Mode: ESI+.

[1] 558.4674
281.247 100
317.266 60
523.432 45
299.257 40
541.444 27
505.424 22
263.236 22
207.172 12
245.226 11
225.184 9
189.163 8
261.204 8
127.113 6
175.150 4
Mass differences fit NH3 to 541.444, H2O + NH3 to 523.432. Tentative formulas, best first: C32H64NO6+ 0.58. Top candidate: [M+NH4]+ of C32H60O6. If C32H64NO6+: main product ions: 541.444 C32H61O6+, 523.432 C32H59O5+, 505.424 C32H57O4+, 317.266 C18H37O4+, 299.257 C18H35O3+, 281.247 C18H33O2+, 263.236 C18H31O+, 261.204 C14H29O4+, 245.226 C18H29+, 225.184 C14H25O2+, 189.163 C14H21+. Retention time: 1.8 min.

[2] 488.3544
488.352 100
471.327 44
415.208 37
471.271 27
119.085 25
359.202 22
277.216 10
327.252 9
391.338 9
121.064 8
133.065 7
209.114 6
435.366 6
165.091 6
Mass differences fit NH3 to 471.327. Small ions: 119.085 C9H11+. Retention time: 1.2 min.

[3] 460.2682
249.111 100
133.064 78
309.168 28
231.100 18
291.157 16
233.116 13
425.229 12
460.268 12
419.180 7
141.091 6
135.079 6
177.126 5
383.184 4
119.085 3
Likely formula C26H34O6 ([M+NH4]+, ion C26H38NO6+). (p = 0.82). Retention time: 1.3 min.
Peak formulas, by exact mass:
  133.064 C9H9O+
  135.079 C9H11O+
  141.091 C8H13O2+
  177.126 C12H17O+
  231.100 C14H15O3+
  233.116 C14H17O3+
  249.111 C14H17O4+
  291.157 C17H23O4+
  309.168 C17H25O5+
  383.184 C23H27O5+
  425.229 C26H33O5+
  460.268 C26H38NO6+ precursor

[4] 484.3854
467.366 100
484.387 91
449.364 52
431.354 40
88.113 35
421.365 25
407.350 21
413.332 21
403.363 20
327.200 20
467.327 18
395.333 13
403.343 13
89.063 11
Small ions: 88.113 C5H14N+. Retention time: 1.2 min.

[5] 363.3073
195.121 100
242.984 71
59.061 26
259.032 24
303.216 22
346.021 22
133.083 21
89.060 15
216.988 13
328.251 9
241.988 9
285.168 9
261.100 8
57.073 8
Ion formula probably C20H43O5+. This scan alone may not settle the call. Retention time: 1.7 min.

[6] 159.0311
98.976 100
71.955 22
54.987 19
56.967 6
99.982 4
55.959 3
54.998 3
Reads as inorganic or metal-containing ion. (p = 0.80). Retention time: 1.3 min.

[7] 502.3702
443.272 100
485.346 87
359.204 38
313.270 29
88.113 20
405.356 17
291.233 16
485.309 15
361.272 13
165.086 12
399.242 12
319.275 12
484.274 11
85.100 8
Ion formula probably C27H52NO7+. Retention time: 1.6 min.

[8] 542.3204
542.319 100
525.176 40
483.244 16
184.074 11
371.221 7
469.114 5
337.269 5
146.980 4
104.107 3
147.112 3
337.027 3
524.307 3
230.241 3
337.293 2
Ion formula probably C28H49NO7P+. Retention time: 1.2 min.

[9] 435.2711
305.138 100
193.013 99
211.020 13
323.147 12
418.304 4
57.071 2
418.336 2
Likely formula C25H38O6 ([M+H]+, ion C25H39O6+). Likely class: Benzene and substituted derivatives. (p = 0.93). Retention time: 1.2 min.
Ranked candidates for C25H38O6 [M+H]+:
  2,5-bis(octoxycarbonyl)benzoic acid, CCCCCCCCOC(=O)c1ccc(C(=O)OCCCCCCCC)c(C(=O)O)c1 0.10
  2,5-bis(2-ethylhexoxycarbonyl)benzoic acid, CCCCC(CC)COC(=O)c1ccc(C(=O)OCC(CC)CCCC)c(C(=O)O)c1 0.09
  2,4-Di-(2-ethylhexyl) trimellitate, CCCCC(CC)COC(=O)c1ccc(C(=O)O)c(C(=O)OCC(CC)CCCC)c1 0.06
  3,4-bis(2-ethylhexoxycarbonyl)benzoic acid, CCCCC(CC)COC(=O)c1ccc(C(=O)O)cc1C(=O)OCC(CC)CCCC 0.03
  other 0.72
Peak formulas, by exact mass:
  193.013 C9H5O5+
  305.138 C17H21O5+
  323.147 C17H23O6+

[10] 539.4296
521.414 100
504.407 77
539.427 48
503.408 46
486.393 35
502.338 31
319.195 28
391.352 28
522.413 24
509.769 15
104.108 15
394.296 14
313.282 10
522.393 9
Ion formula probably C32H59O6+. Retention time: 1.4 min.

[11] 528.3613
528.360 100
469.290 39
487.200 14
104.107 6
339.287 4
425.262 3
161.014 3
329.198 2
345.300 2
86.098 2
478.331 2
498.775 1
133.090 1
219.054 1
Mass differences fit C3H9N to 469.290. Small ions: 104.107 C5H14NO+. Retention time: 1.9 min.

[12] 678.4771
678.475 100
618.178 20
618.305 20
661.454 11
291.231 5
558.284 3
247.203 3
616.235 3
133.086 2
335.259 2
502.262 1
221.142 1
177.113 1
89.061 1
Ion formula probably C35H68NO11+. This scan alone may not settle the call. Retention time: 1.3 min.

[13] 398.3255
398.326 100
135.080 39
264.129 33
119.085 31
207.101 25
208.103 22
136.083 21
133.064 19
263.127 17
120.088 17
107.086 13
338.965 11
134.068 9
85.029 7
Ion formula probably C23H44NO4+. Retention time: 1.3 min.

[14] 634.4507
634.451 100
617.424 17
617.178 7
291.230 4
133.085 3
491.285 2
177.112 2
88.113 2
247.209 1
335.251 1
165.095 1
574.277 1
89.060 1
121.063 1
Tentatively Nonoxynol-9, CCCCCCCCCc1ccc(OCCOCCOCCOCCOCCOCCOCCOCCOCCO)cc1 (C33H60O10, [M+NH4]+). Likely class: Phenol ethers. (p = 0.64). Retention time: 1.5 min.
Ranked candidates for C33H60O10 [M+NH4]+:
  Nonoxynol-9, CCCCCCCCCc1ccc(OCCOCCOCCOCCOCCOCCOCCOCCOCCO)cc1 0.64
  CCC(C)CCC(CC)c1ccc(OCCOCCOCCOCCOCCOCCOCCOCCOCCO)cc1 0.07
  CCC(C)CC(C)(CC)c1ccc(OCCOCCOCCOCCOCCOCCOCCOCCOCCO)cc1 0.06
  CCCCCCC(C)(C)c1ccc(OCCOCCOCCOCCOCCOCCOCCOCCOCCO)cc1 0.04
  other 0.19
Peak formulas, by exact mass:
  89.060 C4H9O2+
  133.085 C6H13O3+
  177.112 C8H17O4+
  291.230 C19H31O2+
  491.285 C24H43O10+
  617.424 C33H61O10+
  634.451 C33H64NO10+ precursor

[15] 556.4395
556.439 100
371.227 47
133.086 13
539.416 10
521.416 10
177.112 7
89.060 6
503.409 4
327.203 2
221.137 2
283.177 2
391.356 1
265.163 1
[M+NH4]+ of C28H58O9; a weak lead is Octaethylene glycol monododecyl ether, CCCCCCCCCCCCOCCOCCOCCOCCOCCOCCOCCOCCO or something close to it. (p = 0.59). Retention time: 1.6 min.
Ranked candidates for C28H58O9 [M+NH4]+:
  Octaethylene glycol monododecyl ether, CCCCCCCCCCCCOCCOCCOCCOCCOCCOCCOCCOCCO 0.59
  CCCCCCCCCCC(C)OCCOCCOCCOCCOCCOCCOCCOCCO (in silico) 0.03
  other 0.38
Peak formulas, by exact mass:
  89.060 C4H9O2+
  133.086 C6H13O3+
  177.112 C8H17O4+
  327.203 C14H31O8+
  371.227 C16H35O9+
  539.416 C28H59O9+
  556.439 C28H62NO9+ precursor

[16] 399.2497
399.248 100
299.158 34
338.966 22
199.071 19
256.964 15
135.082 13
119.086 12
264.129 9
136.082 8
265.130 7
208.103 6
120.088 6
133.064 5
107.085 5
Ion formula probably C18H40O7P+. This scan alone may not settle the call. Retention time: 1.2 min.

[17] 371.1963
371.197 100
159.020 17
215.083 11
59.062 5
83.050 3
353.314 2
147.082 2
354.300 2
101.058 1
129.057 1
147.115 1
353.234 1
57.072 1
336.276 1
Reads as metal adduct ion. (p = 0.51). Retention time: 1.3 min.

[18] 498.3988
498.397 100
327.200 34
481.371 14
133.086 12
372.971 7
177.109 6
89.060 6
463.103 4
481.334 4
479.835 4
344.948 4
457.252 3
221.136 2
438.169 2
Ion formula probably C25H56NO8+. This spectrum alone may not be enough to confirm it. (p = 0.67). Retention time: 1.4 min.
Ranked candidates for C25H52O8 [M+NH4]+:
  CCCCCCCCCCCOCCOCCOCCOCCOCCOCCOCCO 0.38
  other 0.62
Peak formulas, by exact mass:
  89.060 C4H9O2+
  133.086 C6H13O3+
  327.200 C14H31O8+
  481.371 C25H53O8+
  498.397 C25H56NO8+ precursor

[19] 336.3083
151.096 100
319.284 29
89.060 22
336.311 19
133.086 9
[M+NH4]+ of C18H38O4; probably Triethylene Glycol Monododecyl Ether, CCCCCCCCCCCCOCCOCCOCCO or a near isomer. Likely class: Organooxygen compounds. (p = 0.70). Retention time: 1.8 min.
Ranked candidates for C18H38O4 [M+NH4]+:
  Triethylene Glycol Monododecyl Ether, CCCCCCCCCCCCOCCOCCOCCO 0.70
  2-[2-[2-(10-methylundecoxy)ethoxy]ethoxy]ethanol, CC(C)CCCCCCCCCOCCOCCOCCO 0.06
  2-[2-[2-(3-methylundecoxy)ethoxy]ethoxy]ethanol, CCCCCCCCC(C)CCOCCOCCOCCO 0.05
  2-[2-[2-(9-methylundecoxy)ethoxy]ethoxy]ethanol, CCC(C)CCCCCCCCOCCOCCOCCO 0.04
  2-[2-[2-(5-methylundecoxy)ethoxy]ethoxy]ethanol, CCCCCCC(C)CCCCOCCOCCOCCO 0.03
  other 0.12
Peak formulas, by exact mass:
  151.096 C6H15O4+
  319.284 C18H39O4+
  336.311 C18H42NO4+ precursor

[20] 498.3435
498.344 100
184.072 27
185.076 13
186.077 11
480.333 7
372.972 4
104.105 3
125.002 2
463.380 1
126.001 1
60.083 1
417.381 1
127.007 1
Ion formula probably C24H51NO7P+. What was isolated is the M+2 isotope of that ion. Retention time: 1.6 min.

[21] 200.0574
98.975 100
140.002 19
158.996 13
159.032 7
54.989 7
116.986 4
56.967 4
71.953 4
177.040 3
Reads as calcium adduct ion (CaC7H14NO3+). (p = 0.58). Retention time: 1.3 min.

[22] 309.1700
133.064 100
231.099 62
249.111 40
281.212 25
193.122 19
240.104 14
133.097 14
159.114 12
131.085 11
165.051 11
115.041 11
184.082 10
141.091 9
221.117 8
Likely formula C17H24O5 ([M+H]+, ion C17H25O5+). This scan alone may not settle the call. (p = 0.71). Retention time: 1.3 min.
Peak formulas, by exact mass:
  131.085 C10H11+
  133.064 C9H9O+
  141.091 C8H13O2+
  193.122 C12H17O2+
  221.117 C13H17O3+
  249.111 C14H17O4+

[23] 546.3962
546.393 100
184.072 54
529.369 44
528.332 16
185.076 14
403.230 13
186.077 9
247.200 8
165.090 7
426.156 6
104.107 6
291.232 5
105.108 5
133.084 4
Mass differences fit NH3 to 529.369. Small ions: 104.107 C5H14NO+. Retention time: 1.4 min.

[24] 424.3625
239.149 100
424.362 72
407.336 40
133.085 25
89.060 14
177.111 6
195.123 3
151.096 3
[M+NH4]+ of C22H46O6; probably Laureth-5, CCCCCCCCCCCCOCCOCCOCCOCCOCCO or a near isomer. Likely class: Organooxygen compounds. (p = 0.78). Retention time: 1.7 min.
Ranked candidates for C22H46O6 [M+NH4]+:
  Laureth-5, CCCCCCCCCCCCOCCOCCOCCOCCOCCO 0.78
  CCCCCCCCCCC(C)OCCOCCOCCOCCOCCO 0.04
  other 0.18
Peak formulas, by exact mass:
  239.149 C10H23O6+
  407.336 C22H47O6+
  424.362 C22H50NO6+ precursor

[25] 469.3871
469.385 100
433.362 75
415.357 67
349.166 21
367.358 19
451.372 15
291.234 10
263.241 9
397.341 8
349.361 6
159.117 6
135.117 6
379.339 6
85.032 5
Mass differences fit 3 H2O to 415.357. Small ions: 159.117 C12H15+, 135.117 C10H15+. Retention time: 1.4 min.

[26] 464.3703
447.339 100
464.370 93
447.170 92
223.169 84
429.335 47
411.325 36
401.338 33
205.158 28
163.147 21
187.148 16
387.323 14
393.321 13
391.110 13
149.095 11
Likely formula C28H46O4 ([M+NH4]+, ion C28H50NO4+). (p = 0.74). Retention time: 1.5 min.
Peak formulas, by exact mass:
  149.095 C10H13O+
  163.147 C12H19+
  187.148 C14H19+
  205.158 C14H21O+
  223.169 C14H23O2+
  387.323 C26H43O2+
  393.321 C24H43NO3+•
  411.325 C28H43O2+
  429.335 C28H45O3+
  464.370 C28H50NO4+ precursor

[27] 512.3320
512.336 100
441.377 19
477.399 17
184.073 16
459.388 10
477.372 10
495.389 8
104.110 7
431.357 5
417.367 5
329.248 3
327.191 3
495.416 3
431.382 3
Ion formula probably C24H51NO8P+. Retention time: 1.2 min.

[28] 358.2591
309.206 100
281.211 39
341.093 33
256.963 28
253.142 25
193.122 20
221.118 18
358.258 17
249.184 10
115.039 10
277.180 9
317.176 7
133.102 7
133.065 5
Ion formula probably C19H36NO5+. (p = 0.54). Retention time: 1.4 min.
Peak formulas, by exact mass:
  115.039 C5H7O3+
  133.065 C9H9O+
  133.102 C10H13+
  193.122 C12H17O2+
  249.184 C16H25O2+
  277.180 C17H25O3+
  281.211 C17H29O3+
  309.206 C18H29O4+
  358.258 C19H36NO5+ precursor

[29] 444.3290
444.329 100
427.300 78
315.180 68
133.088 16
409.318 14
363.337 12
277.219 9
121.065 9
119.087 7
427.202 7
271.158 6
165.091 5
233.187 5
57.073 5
Ion formula probably C24H46NO6+. This scan alone may not settle the call. (p = 0.81). Retention time: 1.2 min.
Peak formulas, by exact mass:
  121.065 C8H9O+
  165.091 C10H13O2+
  315.180 C16H27O6+
  409.318 C24H43NO4+•
  444.329 C24H46NO6+ precursor

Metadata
Source: Homo sapiens
Run details: clinical group: Coats disease; material: plasma
Title: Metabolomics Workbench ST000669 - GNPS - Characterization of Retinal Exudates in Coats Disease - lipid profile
